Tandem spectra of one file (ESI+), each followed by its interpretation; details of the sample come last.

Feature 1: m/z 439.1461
Dominant:
127.0389 [C6H7O3+] 295.0925
Intermediate:
85.0306 97.0281 [C5H5O2+] 99.0431 103.0375 109.0291 [C6H5O2+] 120.0451 128.0406 129.0176 [C5H5O4+] 145.0504 [C6H9O4+] 169.0494 [C8H9O4+] 176.0577 213.0390 [C9H9O6+] 231.0470 296.0955
Minor:
105.0163 147.0298 [C5H7O5+] 235.0641 273.0603 [C11H13O8+] 313.1107 339.0711 375.0876
Call: Ion C17H27O13+, likely [M+H]+ of C17H26O13; structure open. Another ion of the same compound would help confirm this. (p = 0.87). Eluted at 188 s.

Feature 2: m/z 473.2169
Dominant:
95.0496 [C6H7O+] 140.0686 161.0594 [C10H9O2+] 187.0758 [C12H11O2+] 243.1010 [C15H15O3+] 321.1858 [C22H25O2+] 427.2119 [C25H31O6+]
Intermediate:
95.0136 [C5H3O2+] 133.0638 135.0801 [C9H11O+] 145.0647 [C10H9O+] 145.1011 [C11H13+] 159.0814 [C11H11O+] 163.1115 [C11H15O+] 175.0748 [C11H11O2+] 177.1266 [C12H17O+] 197.0996 201.1287 205.0491 [C11H9O4+] 225.0907 [C15H13O2+] 251.1406 269.0813 [C16H13O4+] 341.2104 [C22H29O3+] 349.1806 [C23H25O3+] 351.1918 367.1907 [C23H27O4+] 369.2053 [C23H29O4+] 473.2163 [C26H33O8+ precursor]
Call: Ion C26H33O8+, likely [M+H]+ of C26H32O8; structure open. (p = 0.79). Eluted at 249 s.
Possible structures for C26H32O8 [M+H]+ (probability): 40% CC1(C)OC2CC(=O)OCC23C1CC(O)C1(C)C3CCC2(C)C(c3ccoc3)OC(=O)C3OC321 | 60% none of these

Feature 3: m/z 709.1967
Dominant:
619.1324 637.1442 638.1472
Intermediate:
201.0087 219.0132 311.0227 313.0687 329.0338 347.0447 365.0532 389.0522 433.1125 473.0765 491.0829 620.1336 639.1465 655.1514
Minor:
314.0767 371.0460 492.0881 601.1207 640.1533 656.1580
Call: Best ion formula, uncertain: C32H37O18+. Eluted at 242 s.

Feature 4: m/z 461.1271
Dominant:
355.1349 417.1361 [C16H26NaO11+] 461.1279 [C17H26NaO13+ precursor]
Intermediate:
185.0433 255.0820 273.0949 [C10H18NaO7+] 356.1421 357.1141 358.1191 375.1252 [C14H24NaO10+] 376.1360 399.1243 400.1316 418.1444
Minor:
85.0308 127.0376 253.0211 274.0979 295.1121 313.1274 315.1067 317.0810 419.1407
Call: Ion C17H26NaO13+, likely [M+Na]+ of C17H26O13; structure open. A better scan would help confirm this. (p = 0.83). Eluted at 189 s.

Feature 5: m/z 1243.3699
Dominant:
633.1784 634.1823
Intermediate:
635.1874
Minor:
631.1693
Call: Ion formula C56H68NaO30+; adduct and structure open. Much of the strong signal is not assigned to this ion. Eluted at 252 s.

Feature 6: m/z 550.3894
Dominant:
184.0724 [C9H12O4+•]
Intermediate:
104.1101 121.0706 124.9982 175.0010 [C2H8O7P+] 185.0773 532.3812 550.3834 [C28H57NO7P+ precursor]
Minor:
166.0614
Call: Best ion formula, uncertain: C28H57NO7P+. Class: Glycerophospholipids. A better scan would help confirm this. (p = 0.86). Eluted at 469 s.

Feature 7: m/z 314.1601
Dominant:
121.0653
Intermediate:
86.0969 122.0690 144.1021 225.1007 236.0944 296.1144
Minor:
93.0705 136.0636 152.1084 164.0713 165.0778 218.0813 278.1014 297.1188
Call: Tentative formulas, best first: C15H24NO6+ (score 0.57, explains 50%). Assuming C15H24NO6+: peaks explained: 164.0713 C9H10NO2+, 144.1021 C7H14NO2+, 121.0653 C8H9O+, 86.0969 C5H12N+. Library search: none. Eluted at 22 s.

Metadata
Source given for the study: food metagenome
MS platform: maXis
Run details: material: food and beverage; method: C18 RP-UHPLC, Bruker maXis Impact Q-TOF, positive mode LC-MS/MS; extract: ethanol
Project: Global Foodomics dataset 3500
Tags: food
